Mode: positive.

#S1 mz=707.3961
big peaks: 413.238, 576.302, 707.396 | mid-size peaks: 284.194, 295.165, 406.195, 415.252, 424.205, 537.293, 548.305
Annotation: Ion C34H55N6O10+, likely [M+H]+ of C34H54N6O10; structure open. Estimated probability 0.88. Elutes at 241 s.

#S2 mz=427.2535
big peaks: 132.103 [C6H14NO2+], 197.128 [C10H17N2O2+] | mid-size peaks: 86.102, 120.085, 127.091, 157.133 [C8H17N2O+], 159.091 [C10H11N2+], 201.126 [C14H17O+], 203.143 [C14H19O+], 225.130
Annotation: Ion C20H35N4O6+, likely [M+H]+ of C20H34N4O6; structure open. A better scan would help confirm this. Estimated probability 0.77. Elutes at 233 s.

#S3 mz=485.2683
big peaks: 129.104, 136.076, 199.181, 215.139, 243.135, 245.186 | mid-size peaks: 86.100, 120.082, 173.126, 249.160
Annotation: The ion at 243.135 would be the monomer if this is a proton-bound dimer. By mass alone: 129.104 C6H13N2O+. Elutes at 228 s.

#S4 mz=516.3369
big peaks: 143.120, 215.139 [C10H19N2O3+] | mid-size peaks: 86.100, 120.085, 171.114, 187.144 [C9H19N2O2+], 197.127 [C10H17N2O2+], 233.150 [C10H21N2O4+], 284.192 [C9H26N5O5+], 328.220
Annotation: Ion C24H46N5O7+, likely [M+H]+ of C24H45N5O7; structure open. Class: Carboxylic acids and derivatives. Estimated probability 0.95. Elutes at 242 s.

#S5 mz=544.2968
big peaks: 185.092 [C8H13N2O3+], 201.124 [C9H17N2O3+], 223.153, 316.185 | mid-size peaks: 86.101, 110.075, 120.084, 169.097 [C8H13N2O2+], 219.135, 298.142
Annotation: Ion formula probably C24H42N5O9+. A better scan would help confirm this. Estimated probability 0.77. Elutes at 221 s.

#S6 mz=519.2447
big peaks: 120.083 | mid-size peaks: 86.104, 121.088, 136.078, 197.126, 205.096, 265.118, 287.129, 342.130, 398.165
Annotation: Ion formula probably C25H35N4O8+. A better scan would help confirm this. Much of the strong signal is not assigned to this ion. Elutes at 238 s.

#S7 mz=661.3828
big peaks: 215.139 [C10H19N2O3+], 299.170, 415.252 | mid-size peaks: 101.073, 143.120, 171.114 [C8H15N2O2+], 280.164, 362.204, 416.261, 446.241 [C22H32N5O5+]
Annotation: Ion formula probably C33H53N6O8+. A better scan would help confirm this. Estimated probability 0.66. Elutes at 241 s.

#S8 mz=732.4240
big peaks: 415.253 | mid-size peaks: 120.083, 185.091 [C8H13N2O3+], 201.126 [C14H17O+], 280.163, 298.175, 416.255, 562.320, 597.343, 732.425 [precursor]
Annotation: Ion C36H58N7O9+, likely [M+H]+ of C36H57N7O9; structure open. Estimated probability 0.88. Elutes at 245 s.

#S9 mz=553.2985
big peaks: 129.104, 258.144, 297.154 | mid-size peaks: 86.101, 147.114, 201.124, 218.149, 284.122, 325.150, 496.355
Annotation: Ion formula probably C26H42N5O8+. What was isolated is the M+1 isotope of that ion. Estimated probability 0.68. Elutes at 212 s.

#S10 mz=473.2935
big peaks: 215.139 [C10H19N2O3+], 243.132 [C11H19N2O4+] | mid-size peaks: 86.101, 120.084, 132.106, 136.078, 200.143 [C14H18N+], 229.154 [C11H21N2O3+], 231.168 [C11H23N2O3+], 233.165 [C14H21N2O+]
Annotation: Ion formula probably C22H41N4O7+. A better scan would help confirm this. Estimated probability 0.76. Elutes at 220 s.

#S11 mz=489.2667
big peaks: 86.101, 136.078, 201.124 [C9H17N2O3+], 229.117 [C10H17N2O4+], 243.134 [C11H19N2O4+] | mid-size peaks: 129.105, 143.120, 199.179 [C11H23N2O+], 258.146, 263.139 [C14H19N2O3+]
Annotation: Ion formula probably C25H37N4O6+. This ion alone may not settle the call. Estimated probability 0.57. Elutes at 213 s.

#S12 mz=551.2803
big peaks: 201.123 [C9H17N2O3+] | mid-size peaks: 120.084, 166.087 [C9H12NO2+], 202.126, 229.117, 289.118, 306.144 | small peaks: 86.101, 115.089, 369.176
Annotation: Ion C25H39N6O8+, likely [M+H]+ of C25H38N6O8; structure open. Estimated probability 0.81. Elutes at 219 s.

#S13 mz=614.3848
big peaks: 313.186, 384.223 | mid-size peaks: 101.074, 157.135 [C8H17N2O+], 172.111 [C12H14N+], 185.128 [C9H17N2O2+], 200.105, 299.167, 341.183 [C15H25N4O5+], 370.205
Annotation: [M+H]+ of C28H51N7O8; a weak lead is CCC(C)C(NC(=O)C(NC(=O)C(C)NC(=O)C(C)N)C(C)C)C(=O)NC(CCC(N)=O)C(=O)NC(CC(C)C)C(=O)O or something close to it. Class: Carboxylic acids and derivatives. Estimated probability 0.51. Elutes at 216 s.

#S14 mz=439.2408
big peaks: 201.123 [C9H17N2O3+] | mid-size peaks: 120.085, 129.105, 136.077 [C8H10NO+], 193.096 [C10H13N2O2+], 215.137 [C10H19N2O3+], 234.122, 243.107, 260.195, 373.150
Annotation: Ion formula probably C22H35N2O7+. A better scan would help confirm this. Estimated probability 0.77. Elutes at 224 s.

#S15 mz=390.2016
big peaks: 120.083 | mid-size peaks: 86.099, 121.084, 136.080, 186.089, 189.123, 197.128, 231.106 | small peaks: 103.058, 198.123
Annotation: Ion formula probably C20H28N3O5+. A better scan would help confirm this. Much of the strong signal is not assigned to this ion. Elutes at 245 s.

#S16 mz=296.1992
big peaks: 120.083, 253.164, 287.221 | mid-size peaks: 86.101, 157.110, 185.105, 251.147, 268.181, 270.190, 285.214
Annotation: Unknown. Elutes at 216 s.

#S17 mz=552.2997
big peaks: 258.145 [C11H20N3O4+], 297.153, 496.360 | mid-size peaks: 86.102, 129.104, 145.060 [C5H9N2O3+], 201.125, 230.149 [C10H20N3O3+], 295.165 [C15H23N2O4+], 468.363
Annotation: Ion C26H42N5O8+, likely [M+H]+ of C26H41N5O8; structure open. Estimated probability 0.71. Elutes at 213 s.

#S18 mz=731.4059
big peaks: 215.140 [C10H19N2O3+], 415.250, 472.254, 517.274 | mid-size peaks: 120.083, 242.148 [C11H20N3O3+], 362.206, 370.206, 489.277, 731.405 [precursor]
Annotation: Ion C35H55N8O9+, likely [M+H]+ of C35H54N8O9; structure open. Estimated probability 0.76. Elutes at 243 s.

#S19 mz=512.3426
big peaks: 155.082 [C7H11N2O2+] | mid-size peaks: 120.083, 127.090, 129.108, 156.090, 171.118 [C13H15+], 183.150 [C10H19N2O+], 201.119, 233.150 [C10H21N2O4+], 268.169 [C18H22NO+]
Annotation: Ion formula probably C25H46N5O6+. A better scan would help confirm this. Estimated probability 0.72. Elutes at 242 s.

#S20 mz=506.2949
big peaks: 183.113 [C9H15N2O2+], 200.141 | mid-size peaks: 120.084, 141.104 [C7H13N2O+], 155.119 [C8H15N2O+], 166.089, 188.068, 201.124 [C9H17N2O3+], 229.121 [C15H17O2+], 302.150 [C16H20N3O3+]
Annotation: Ion formula probably C25H40N5O6+. A better scan would help confirm this. Estimated probability 0.75. Elutes at 248 s.

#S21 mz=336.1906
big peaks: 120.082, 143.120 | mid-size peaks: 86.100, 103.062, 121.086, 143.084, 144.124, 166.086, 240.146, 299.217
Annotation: Ion C17H26N3O4+, likely [M+H]+ of C17H25N3O4; structure open. Elutes at 220 s.

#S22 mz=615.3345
big peaks: 167.081 [C8H11N2O2+], 201.125, 387.221 | mid-size peaks: 86.100, 157.134 [C8H17N2O+], 185.093 [C8H13N2O3+], 280.166, 298.173, 313.188, 384.219
Annotation: Ion formula probably C27H47N6O10+. A better scan would help confirm this. Estimated probability 0.70. Elutes at 213 s.

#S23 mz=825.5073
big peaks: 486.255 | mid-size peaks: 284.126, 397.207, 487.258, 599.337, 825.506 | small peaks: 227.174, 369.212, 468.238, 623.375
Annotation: Ion formula probably C39H69N8O11+. Estimated probability 0.76. Elutes at 247 s.

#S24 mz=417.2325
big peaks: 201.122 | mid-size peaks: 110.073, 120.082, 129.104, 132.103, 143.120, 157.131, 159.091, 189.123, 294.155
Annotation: By mass alone: 132.103 C6H14NO2+. Elutes at 210 s.

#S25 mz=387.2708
big peaks: 205.131 | mid-size peaks: 120.085, 136.076 [C8H10NO+], 178.124 [C11H16NO+], 197.127, 219.142 | small peaks: 210.127, 226.118 [C13H17NNaO+], 239.033, 249.097
Annotation: The ion is C20H36N4NaO2+. A better scan would help confirm this. Estimated probability 0.94. Elutes at 237 s.

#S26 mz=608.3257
big peaks: 187.144 [C9H19N2O2+], 215.138 [C10H19N2O3+] | mid-size peaks: 120.081 [C8H10N+], 129.103 [C6H13N2O+], 188.150, 201.122 [C9H17N2O3+], 216.144, 229.117 [C10H17N2O4+], 229.154 [C11H21N2O3+], 277.116
Annotation: Ion C29H46N5O9+, likely [M+H]+ of C29H45N5O9; structure open. A better scan would help confirm this. Estimated probability 0.90. Elutes at 229 s.
Candidates for C29H45N5O9 [M+H]+, with the chance of each: CCC(C)C(NC(=O)C(N)C(C)O)C(=O)NC(C(=O)NC(CCC(=O)O)C(=O)NC(Cc1ccccc1)C(=O)O)C(C)C (in silico) 7%; CC(C)CC(NC(=O)C(N)C(C)O)C(=O)NC(C(=O)NC(CCC(=O)O)C(=O)NC(Cc1ccccc1)C(=O)O)C(C)C (in silico) 3%; not listed 90%

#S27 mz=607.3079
big peaks: 120.083, 129.104, 157.134 [C8H17N2O+], 177.104 [C10H13N2O+], 185.130, 205.094 [C6H13N4O4+], 242.150 | mid-size peaks: 86.100, 201.088, 277.115
Annotation: Ion C28H43N6O9+, likely [M+H]+ of C28H42N6O9; structure open. A better scan would help confirm this. Estimated probability 0.75. Elutes at 213 s.

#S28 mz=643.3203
big peaks: 326.146 | mid-size peaks: 115.088, 159.094, 188.074, 205.098 [C11H13N2O2+], 215.137, 283.137, 309.117, 318.181 [C17H24N3O3+], 439.226
Annotation: Ion formula probably C30H43N8O8+. Estimated probability 0.51. Elutes at 236 s.

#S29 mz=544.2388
big peaks: 159.092 [C10H11N2+] | mid-size peaks: 130.068, 160.093, 187.085 [C11H11N2O+], 301.154, 367.137, 385.148 [C19H21N4O5+] | small peaks: 86.100, 132.083, 170.061 [C11H8NO+]
Annotation: Ion C26H34N5O8+, likely [M+H]+ of C26H33N5O8; structure open. Estimated probability 0.73. Elutes at 247 s.

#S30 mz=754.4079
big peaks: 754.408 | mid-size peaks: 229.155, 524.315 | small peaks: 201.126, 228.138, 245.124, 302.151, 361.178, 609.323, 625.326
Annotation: Ion C36H57N7NaO9+, likely [M+Na]+ of C36H57N7O9; structure open. This ion alone may not settle the call. Estimated probability 0.81. Elutes at 248 s.

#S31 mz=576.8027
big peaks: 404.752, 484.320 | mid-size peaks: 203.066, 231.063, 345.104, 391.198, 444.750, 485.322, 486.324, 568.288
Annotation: No annotation. Elutes at 219 s.

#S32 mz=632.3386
big peaks: 185.165 [C10H21N2O+], 213.160 [C11H21N2O2+], 272.175 [C16H22N3O+], 342.200 | mid-size peaks: 159.092 [C10H11N2+], 173.129 [C8H17N2O2+], 201.123 [C9H17N2O3+], 229.158 [C16H21O+], 295.164, 632.332 [precursor]
Annotation: Ion formula probably C30H46N7O8+. Estimated probability 0.72. Elutes at 229 s.

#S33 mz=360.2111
big peaks: 156.102 [C8H14NO2+], 201.123 [C9H17N2O3+] | mid-size peaks: 86.101, 120.082 [C8H10N+], 141.102 [C7H13N2O+], 184.098, 202.128 | small peaks: 110.073, 132.103 [C6H14NO2+], 185.103
Annotation: Ion C16H30N3O6+, likely [M+H]+ of C16H29N3O6; structure open. A better scan would help confirm this. Estimated probability 0.74. Elutes at 207 s.
Candidates for C16H29N3O6 [M+H]+, with the chance of each: Asp-Ile-Ile, CCC(C)C(NC(=O)C(NC(=O)C(N)CC(=O)O)C(C)CC)C(=O)O 7%; Asp-Leu-Leu, CC(C)CC(NC(=O)C(CC(C)C)NC(=O)C(N)CC(=O)O)C(=O)O 7%; Asp-Ile-Leu, CCC(C)C(NC(=O)C(N)CC(=O)O)C(=O)NC(CC(C)C)C(=O)O 7%; Leu-Asp-Leu, CC(C)CC(N)C(=O)NC(CC(=O)O)C(=O)NC(CC(C)C)C(=O)O 5%; Asp-Leu-Ile, CCC(C)C(NC(=O)C(CC(C)C)NC(=O)C(N)CC(=O)O)C(=O)O 4%; not listed 70%

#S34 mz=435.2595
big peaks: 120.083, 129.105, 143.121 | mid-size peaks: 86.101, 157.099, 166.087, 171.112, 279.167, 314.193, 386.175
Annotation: Ion formula probably C22H35N4O5+. A better scan would help confirm this. Much of the strong signal is not assigned to this ion. Elutes at 235 s.

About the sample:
Source: Homo sapiens
Mass spectrometer: maXis
Preparation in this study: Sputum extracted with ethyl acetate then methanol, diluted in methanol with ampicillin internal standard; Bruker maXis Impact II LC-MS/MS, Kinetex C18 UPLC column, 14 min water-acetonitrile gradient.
This injection: method: Bruker maXis Impact II, C18 reversed-phase LC-MS/MS; extract: ethyl acetate and methanol; material: sputum; clinical group: cystic fibrosis
Project: Longitudinal CF Sputum Samples
